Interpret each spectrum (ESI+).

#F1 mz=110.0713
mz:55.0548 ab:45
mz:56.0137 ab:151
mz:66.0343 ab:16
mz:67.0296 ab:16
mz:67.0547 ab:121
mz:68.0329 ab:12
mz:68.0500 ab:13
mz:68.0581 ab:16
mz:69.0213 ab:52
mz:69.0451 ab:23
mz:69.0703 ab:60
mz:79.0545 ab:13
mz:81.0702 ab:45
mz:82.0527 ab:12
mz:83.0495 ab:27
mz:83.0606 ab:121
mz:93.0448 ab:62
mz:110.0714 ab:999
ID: Likely formula C5H7N3 ([M+H]+, ion C5H8N3+). RT 0.5 min.

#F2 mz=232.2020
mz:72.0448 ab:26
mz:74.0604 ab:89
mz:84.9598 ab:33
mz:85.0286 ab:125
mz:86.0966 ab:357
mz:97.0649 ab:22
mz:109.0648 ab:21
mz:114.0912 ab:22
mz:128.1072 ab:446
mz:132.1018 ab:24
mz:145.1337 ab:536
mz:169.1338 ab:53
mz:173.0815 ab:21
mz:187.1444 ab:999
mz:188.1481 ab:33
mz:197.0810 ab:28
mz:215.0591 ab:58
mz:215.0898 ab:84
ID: Likely formula C11H22N2O2 ([M+NH4]+, ion C11H26N3O2+). Likely class: Carboxylic acids and derivatives. (p = 0.88). RT 0.6 min.
Peaks: 74.0604 C3H8NO+; 85.0286 C4H5O2+; 86.0966 C5H12N+; 128.1072 C7H14NO+; 145.1337 C7H17N2O+; 169.1338 C9H17N2O+; 187.1444 C9H19N2O2+

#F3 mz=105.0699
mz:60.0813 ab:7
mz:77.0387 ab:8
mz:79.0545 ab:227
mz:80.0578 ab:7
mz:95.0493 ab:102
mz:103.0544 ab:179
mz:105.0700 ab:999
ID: Composition C8H9+; not identified further. RT 0.6 min.

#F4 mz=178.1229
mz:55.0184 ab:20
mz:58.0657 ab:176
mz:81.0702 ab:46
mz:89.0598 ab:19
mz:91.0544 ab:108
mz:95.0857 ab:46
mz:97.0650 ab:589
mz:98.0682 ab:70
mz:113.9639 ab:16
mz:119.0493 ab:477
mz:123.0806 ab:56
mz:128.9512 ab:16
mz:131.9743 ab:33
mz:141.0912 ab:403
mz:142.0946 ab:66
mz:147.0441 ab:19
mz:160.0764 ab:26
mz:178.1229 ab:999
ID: Tentatively trimethyl(phenacyl)azanium, C[N+](C)(C)CC(=O)c1ccccc1 (C11H16NO, [M]+). (p = 0.69). RT 0.6 min.
Peaks: 58.0657 C3H8N+; 81.0702 C6H9+; 91.0544 C7H7+; 95.0857 C7H11+; 97.0650 C6H9O+; 119.0493 C8H7O+; 178.1229 C11H16NO+ precursor
Possible structures for C11H16NO [M]+ (probability): trimethyl(phenacyl)azanium, C[N+](C)(C)CC(=O)c1ccccc1 0.69; something else 0.31

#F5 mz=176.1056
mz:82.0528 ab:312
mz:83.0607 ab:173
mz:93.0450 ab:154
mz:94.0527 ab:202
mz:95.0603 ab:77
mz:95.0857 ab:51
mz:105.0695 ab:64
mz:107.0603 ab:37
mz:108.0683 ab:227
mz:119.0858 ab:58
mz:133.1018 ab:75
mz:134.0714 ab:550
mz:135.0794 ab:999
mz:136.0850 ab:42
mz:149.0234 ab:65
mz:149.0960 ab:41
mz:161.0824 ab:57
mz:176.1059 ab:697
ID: Low-mass fragments fit 161.0824 C8H9N4+, 134.0714 C7H8N3+, 133.1018 C10H13+, 119.0858 C9H11+, 105.0695 C8H9+, 95.0857 C7H11+. RT 0.5 min.

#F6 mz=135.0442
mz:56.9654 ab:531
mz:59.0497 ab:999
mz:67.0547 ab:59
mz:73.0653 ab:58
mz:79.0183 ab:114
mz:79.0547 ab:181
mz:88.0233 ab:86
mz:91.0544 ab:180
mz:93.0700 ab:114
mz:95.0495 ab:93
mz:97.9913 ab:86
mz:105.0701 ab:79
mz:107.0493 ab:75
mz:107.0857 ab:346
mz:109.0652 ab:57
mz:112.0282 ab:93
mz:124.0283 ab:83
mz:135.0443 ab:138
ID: Composition C8H7O2+; not identified further. RT 0.7 min.

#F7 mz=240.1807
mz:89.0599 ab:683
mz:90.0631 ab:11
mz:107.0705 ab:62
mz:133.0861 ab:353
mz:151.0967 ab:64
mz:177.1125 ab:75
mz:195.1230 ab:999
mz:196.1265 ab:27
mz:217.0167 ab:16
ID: Likely 3,6,9,12-Tetraoxatetradecan-1-ol, CCOCCOCCOCCOCCO (C10H22O5, [M+NH4]+). Likely class: Organooxygen compounds. (p = 0.73). RT 0.6 min.
Peaks: 89.0599 C4H9O2+; 107.0705 C4H11O3+ (piece *OCCOCCO); 151.0967 C6H15O4+ (piece *OCCOCCOCCO); 177.1125 C8H17O4+; 195.1230 C8H19O5+
Possible structures for C10H22O5 [M+NH4]+ (probability): 3,6,9,12-Tetraoxatetradecan-1-ol, CCOCCOCCOCCOCCO 0.73; something else 0.27

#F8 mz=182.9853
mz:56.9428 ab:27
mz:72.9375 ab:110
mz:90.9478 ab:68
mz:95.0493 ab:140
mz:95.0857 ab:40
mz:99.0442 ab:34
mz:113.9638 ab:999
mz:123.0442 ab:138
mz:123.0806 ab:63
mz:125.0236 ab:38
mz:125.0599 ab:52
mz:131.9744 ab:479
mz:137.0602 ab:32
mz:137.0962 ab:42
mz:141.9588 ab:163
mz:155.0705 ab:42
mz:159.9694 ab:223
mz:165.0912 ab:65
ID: Reads as iron adduct ion (FeC5H7N2O2+). (p = 0.93). RT 0.6 min.

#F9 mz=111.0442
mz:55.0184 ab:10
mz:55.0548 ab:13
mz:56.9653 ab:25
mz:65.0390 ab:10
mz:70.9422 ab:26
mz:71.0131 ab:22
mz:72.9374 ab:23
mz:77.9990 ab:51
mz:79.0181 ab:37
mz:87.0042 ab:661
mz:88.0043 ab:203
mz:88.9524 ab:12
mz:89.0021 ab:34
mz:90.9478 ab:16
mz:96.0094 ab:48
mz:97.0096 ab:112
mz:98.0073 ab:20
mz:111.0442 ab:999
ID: Composition C6H7O2+; not identified further. A better scan would help confirm this. RT 0.5 min.

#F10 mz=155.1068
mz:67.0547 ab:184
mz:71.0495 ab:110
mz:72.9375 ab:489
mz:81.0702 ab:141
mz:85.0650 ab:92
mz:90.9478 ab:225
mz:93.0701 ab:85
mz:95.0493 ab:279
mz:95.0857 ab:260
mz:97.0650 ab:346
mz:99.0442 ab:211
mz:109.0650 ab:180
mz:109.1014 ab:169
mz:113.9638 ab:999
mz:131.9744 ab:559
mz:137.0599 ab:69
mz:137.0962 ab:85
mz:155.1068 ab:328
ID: Likely formula C9H14O2 ([M+H]+, ion C9H15O2+). Much of the strong signal is not assigned to this ion. RT 0.6 min.

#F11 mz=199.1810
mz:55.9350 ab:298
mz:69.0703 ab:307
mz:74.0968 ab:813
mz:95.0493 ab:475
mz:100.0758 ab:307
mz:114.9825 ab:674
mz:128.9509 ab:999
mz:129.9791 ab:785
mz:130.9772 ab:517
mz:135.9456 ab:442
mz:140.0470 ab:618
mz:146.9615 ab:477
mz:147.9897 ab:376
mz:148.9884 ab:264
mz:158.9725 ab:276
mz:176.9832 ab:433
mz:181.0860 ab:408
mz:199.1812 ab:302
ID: Best ion formula, uncertain: C11H23N2O+. A better scan would help confirm this. Much of the strong signal is not assigned to this ion. RT 0.5 min.

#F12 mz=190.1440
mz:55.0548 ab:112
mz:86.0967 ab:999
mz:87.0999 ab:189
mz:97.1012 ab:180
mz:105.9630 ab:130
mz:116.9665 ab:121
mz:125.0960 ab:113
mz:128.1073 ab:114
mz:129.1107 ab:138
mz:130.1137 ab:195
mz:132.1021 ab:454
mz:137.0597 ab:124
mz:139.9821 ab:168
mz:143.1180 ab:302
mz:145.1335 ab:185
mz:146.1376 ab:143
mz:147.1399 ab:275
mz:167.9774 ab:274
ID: Best ion formula, uncertain: C9H20NO3+. RT 0.7 min.

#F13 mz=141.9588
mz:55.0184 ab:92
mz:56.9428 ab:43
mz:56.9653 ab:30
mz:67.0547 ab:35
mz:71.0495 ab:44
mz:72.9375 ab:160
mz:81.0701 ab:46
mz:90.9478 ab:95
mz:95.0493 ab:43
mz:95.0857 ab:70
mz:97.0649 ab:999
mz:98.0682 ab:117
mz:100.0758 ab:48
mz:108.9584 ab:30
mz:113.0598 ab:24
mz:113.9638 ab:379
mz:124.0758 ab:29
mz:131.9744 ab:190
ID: Reads as iron adduct ion (FeC3H4NO2+). (p = 0.97). RT 0.6 min.

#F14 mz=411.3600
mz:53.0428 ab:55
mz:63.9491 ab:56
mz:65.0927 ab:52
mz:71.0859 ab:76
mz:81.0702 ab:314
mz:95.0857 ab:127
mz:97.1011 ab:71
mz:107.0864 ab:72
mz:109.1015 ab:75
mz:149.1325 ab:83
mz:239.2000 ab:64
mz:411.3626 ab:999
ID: Low-mass fragments fit 149.1325 C11H17+, 109.1015 C8H13+, 107.0864 C8H11+, 97.1011 C7H13+, 95.0857 C7H11+, 81.0702 C6H9+, 71.0859 C5H11+. Formula candidates: C24H47N2O3+ (score 0.42, explains 78%). RT 0.5 min.

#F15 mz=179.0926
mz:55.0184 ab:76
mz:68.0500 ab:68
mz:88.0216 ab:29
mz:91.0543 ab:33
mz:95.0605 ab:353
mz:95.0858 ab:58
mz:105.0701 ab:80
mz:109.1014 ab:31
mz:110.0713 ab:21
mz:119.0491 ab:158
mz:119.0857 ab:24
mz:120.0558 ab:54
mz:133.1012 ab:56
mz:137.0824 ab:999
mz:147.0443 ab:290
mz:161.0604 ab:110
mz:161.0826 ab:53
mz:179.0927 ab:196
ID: Likely formula C8H10N4O ([M+H]+, ion C8H11N4O+). A better scan would help confirm this. (p = 0.76). RT 0.5 min.
Peaks: 55.0184 C3H3O+; 68.0500 C4H6N+; 95.0605 C5H7N2+; 120.0558 C6H6N3+; 137.0824 C6H9N4+; 161.0826 C8H9N4+; 179.0927 C8H11N4O+ precursor

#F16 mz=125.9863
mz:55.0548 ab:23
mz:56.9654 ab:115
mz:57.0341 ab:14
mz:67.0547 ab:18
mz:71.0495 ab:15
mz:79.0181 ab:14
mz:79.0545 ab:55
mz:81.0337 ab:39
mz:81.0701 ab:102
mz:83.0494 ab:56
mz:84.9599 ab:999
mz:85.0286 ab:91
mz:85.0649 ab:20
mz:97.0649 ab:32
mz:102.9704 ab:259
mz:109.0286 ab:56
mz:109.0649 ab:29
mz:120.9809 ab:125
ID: Reads as calcium adduct ion (CaC3H4NO2+). (p = 0.65). RT 0.6 min.

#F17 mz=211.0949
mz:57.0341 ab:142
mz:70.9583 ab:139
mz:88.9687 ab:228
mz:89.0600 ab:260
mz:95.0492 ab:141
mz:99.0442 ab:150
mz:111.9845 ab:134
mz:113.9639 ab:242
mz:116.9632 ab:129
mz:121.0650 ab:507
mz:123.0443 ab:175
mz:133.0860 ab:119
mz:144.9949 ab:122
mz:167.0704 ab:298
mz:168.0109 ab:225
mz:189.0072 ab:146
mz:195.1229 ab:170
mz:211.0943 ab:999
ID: Best ion formula, uncertain: C9H16NaO4+. The call may need more than this one scan. RT 0.6 min.

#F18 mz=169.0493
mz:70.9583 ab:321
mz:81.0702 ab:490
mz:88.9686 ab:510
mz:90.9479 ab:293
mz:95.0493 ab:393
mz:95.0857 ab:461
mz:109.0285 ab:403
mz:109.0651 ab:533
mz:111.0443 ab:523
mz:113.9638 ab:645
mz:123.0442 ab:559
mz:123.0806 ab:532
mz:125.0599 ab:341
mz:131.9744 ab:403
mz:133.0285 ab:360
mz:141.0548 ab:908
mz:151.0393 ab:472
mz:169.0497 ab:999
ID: Mass differences fit H2O to 151.0393, CO to 141.0548, CH2O2 to 123.0442, C2H4O2 to 109.0285. Low-mass fragments fit 141.0548 C7H9O3+, 125.0599 C7H9O2+, 123.0442 C7H7O2+, 111.0443 C6H7O2+, 109.0651 C7H9O+, 109.0285 C6H5O2+, 95.0493 C6H7O+, 81.0702 C6H9+. RT 0.5 min.

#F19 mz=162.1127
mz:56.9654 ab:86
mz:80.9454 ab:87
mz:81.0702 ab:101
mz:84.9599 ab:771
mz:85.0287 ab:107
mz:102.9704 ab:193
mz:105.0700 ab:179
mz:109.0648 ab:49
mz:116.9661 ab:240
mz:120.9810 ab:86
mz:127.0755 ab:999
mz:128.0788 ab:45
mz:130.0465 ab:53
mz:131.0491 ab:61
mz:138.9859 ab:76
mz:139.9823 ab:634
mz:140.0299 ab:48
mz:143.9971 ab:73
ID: Likely formula C7H12O3 ([M+NH4]+, ion C7H16NO3+). Much of the strong signal is not assigned to this ion. RT 0.7 min.

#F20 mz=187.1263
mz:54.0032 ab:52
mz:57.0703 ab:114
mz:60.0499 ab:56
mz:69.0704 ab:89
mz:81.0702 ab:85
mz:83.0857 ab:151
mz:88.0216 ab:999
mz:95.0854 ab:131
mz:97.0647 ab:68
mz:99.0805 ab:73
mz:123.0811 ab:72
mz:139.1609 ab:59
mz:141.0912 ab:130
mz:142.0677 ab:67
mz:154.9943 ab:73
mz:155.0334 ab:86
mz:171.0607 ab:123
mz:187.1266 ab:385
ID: Tentatively 3-cyclohexyl-1,1-dimethylthiourea, CN(C)C(=S)NC1CCCCC1 (C9H18N2S, [M+H]+). (p = 0.61). RT 0.5 min.
Peaks: 57.0703 C4H9+; 69.0704 C5H9+; 81.0702 C6H9+; 83.0857 C6H11+; 88.0216 C3H6NS+; 95.0854 C7H11+; 187.1266 C9H19N2S+ precursor
Possible structures for C9H18N2S [M+H]+ (probability): 3-cyclohexyl-1,1-dimethylthiourea, CN(C)C(=S)NC1CCCCC1 0.61; something else 0.39

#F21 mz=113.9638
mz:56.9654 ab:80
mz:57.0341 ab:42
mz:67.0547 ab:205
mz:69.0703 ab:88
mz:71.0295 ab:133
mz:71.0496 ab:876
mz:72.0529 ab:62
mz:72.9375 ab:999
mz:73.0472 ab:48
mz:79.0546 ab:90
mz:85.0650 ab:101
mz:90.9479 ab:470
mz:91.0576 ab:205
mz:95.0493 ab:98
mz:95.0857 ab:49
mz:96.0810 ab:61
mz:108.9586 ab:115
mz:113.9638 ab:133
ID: Unknown. RT 0.6 min.

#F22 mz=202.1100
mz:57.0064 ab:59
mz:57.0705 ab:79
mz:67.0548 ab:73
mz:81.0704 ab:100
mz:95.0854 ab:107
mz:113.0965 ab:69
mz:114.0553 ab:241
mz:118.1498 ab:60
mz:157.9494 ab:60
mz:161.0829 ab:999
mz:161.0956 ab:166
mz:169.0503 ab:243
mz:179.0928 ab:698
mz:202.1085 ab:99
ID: Composition C10H12N5+; not identified further. RT 0.5 min.

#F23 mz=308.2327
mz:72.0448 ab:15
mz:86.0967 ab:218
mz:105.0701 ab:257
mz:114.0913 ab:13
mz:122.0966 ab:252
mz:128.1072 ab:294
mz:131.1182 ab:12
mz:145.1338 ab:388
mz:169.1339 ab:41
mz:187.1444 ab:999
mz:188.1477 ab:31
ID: Formula candidates: C17H30N3O2+ (score 0.67, explains 96%). If C17H30N3O2+: main product ions: 187.1444 C9H19N2O2+, 169.1339 C9H17N2O+, 145.1338 C7H17N2O+, 128.1072 C7H14NO+, 122.0966 C8H12N+, 105.0701 C8H9+, 86.0967 C5H12N+. RT 0.6 min.

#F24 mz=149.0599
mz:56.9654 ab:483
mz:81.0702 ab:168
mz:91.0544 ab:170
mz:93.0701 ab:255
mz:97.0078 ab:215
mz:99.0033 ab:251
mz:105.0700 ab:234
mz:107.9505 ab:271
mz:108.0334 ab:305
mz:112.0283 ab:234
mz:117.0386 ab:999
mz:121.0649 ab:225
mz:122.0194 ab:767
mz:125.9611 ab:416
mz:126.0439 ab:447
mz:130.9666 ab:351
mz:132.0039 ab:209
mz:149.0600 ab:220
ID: Best ion formula, uncertain: C9H9O2+. Much of the strong signal is not assigned to this ion. RT 0.7 min.

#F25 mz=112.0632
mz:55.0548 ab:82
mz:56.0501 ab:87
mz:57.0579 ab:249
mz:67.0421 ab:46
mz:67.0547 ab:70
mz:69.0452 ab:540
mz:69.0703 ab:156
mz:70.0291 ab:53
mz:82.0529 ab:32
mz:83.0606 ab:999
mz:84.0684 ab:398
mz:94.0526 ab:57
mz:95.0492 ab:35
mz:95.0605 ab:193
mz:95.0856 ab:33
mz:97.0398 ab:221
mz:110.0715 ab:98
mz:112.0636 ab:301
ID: Mass differences fit CO to 84.0684. Low-mass fragments fit 97.0398 C4H5N2O+, 95.0605 C5H7N2+, 83.0606 C4H7N2+, 70.0291 C3H4NO+, 69.0452 C3H5N2+, 67.0547 C5H7+, 56.0501 C3H6N+, 55.0548 C4H7+. RT 0.5 min.

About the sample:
Organism or sample type: Homo sapiens
MS platform: Q Exactive
Extract: ethanol-water (9:1)
Method: C18 positive ESI, Q Exactive
Clinical group: healthy
Material: vagina
Study: Amerindians UrbanizationGradient
